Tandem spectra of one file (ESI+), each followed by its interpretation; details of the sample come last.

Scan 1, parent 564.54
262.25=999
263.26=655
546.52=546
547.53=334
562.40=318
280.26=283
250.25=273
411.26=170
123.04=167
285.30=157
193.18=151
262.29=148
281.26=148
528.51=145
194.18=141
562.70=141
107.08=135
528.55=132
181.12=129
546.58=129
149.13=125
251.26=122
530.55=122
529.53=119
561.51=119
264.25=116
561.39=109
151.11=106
Peaks explained: 546.52 C36H68NO2+, 280.26 C18H34NO+, 262.25 C18H32N+. Ion C36H70NO3+, likely [M+H]+ of C36H69NO3; structure open. Confidence 0.79. Retention 41.2 min.

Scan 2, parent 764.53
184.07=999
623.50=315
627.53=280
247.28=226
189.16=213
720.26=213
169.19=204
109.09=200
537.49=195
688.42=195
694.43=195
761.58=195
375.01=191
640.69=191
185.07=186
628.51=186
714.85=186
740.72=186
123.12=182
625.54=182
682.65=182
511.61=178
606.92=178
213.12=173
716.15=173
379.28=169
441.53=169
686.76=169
Assigned ions: 537.49 C34H65O4+, 213.12 C8H22O4P+. Tentative composition C43H75NO8P+. Retention 47.9 min.

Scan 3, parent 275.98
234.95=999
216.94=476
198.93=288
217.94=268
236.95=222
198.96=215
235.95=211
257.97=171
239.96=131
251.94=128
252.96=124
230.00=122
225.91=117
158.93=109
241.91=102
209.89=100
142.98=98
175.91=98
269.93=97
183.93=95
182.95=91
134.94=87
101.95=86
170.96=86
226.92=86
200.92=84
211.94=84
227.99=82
Likely inorganic or metal-containing ion. Confidence 0.65. Retention 48.9 min.

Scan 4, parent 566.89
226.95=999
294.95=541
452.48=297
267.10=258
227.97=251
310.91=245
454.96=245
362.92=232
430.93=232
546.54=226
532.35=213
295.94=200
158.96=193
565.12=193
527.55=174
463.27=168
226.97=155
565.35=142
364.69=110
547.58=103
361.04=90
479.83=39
Likely inorganic or metal-containing ion. Confidence 0.65. Retention 46.9 min.

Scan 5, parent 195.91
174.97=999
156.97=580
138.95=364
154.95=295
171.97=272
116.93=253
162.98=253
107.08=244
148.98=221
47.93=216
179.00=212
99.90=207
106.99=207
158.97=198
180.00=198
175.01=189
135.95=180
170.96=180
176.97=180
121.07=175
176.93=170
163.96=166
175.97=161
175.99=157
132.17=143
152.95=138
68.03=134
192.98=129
Likely inorganic or metal-containing ion. Confidence 0.65. Retention 49.9 min.

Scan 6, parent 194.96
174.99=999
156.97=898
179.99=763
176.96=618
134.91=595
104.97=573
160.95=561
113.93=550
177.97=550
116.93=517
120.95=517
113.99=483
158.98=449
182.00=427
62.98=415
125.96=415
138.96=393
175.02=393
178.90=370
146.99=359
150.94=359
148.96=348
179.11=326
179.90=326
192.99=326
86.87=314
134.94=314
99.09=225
Likely inorganic or metal-containing ion. Confidence 0.65. Retention 48.0 min.

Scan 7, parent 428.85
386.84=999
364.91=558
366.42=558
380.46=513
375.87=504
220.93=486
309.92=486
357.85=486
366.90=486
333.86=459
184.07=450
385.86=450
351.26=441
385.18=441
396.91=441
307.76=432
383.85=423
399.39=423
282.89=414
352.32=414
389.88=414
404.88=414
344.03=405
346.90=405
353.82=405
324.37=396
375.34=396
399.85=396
Likely inorganic or metal-containing ion. Confidence 0.65. Retention 48.7 min.

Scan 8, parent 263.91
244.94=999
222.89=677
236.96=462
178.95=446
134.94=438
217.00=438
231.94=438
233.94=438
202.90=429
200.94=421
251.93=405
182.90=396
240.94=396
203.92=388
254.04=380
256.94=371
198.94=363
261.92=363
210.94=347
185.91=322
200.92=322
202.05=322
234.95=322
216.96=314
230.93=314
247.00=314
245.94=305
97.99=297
Likely inorganic or metal-containing ion. Confidence 0.65. Retention 48.7 min.

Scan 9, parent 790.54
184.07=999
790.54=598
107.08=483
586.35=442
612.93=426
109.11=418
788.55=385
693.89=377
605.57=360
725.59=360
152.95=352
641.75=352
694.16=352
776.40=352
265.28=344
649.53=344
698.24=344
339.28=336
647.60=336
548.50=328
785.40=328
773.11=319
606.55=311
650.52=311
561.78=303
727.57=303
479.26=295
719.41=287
Assigned ions: 649.53 C40H74O4P+, 606.55 C38H72NO4+, 605.57 C43H73O+, 586.35 C30H53NO8P+, 184.07 C5H15NO4P+. Tentative composition C45H77NO8P+. Retention 47.9 min.

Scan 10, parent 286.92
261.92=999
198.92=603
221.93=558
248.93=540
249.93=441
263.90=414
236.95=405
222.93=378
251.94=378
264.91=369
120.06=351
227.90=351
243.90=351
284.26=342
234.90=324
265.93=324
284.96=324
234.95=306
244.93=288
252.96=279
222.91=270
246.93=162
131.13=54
Likely inorganic or metal-containing ion. Confidence 0.65. Retention 49.7 min.

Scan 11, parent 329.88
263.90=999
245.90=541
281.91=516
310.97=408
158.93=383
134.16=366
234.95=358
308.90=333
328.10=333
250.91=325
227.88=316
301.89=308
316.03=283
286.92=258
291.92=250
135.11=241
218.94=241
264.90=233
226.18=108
Likely inorganic or metal-containing ion. Confidence 0.65. Retention 49.9 min.

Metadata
Species: Mus musculus
MS platform: maXis
Sample metadata: material: brain
Title: Autism MIA mouse model 20140808
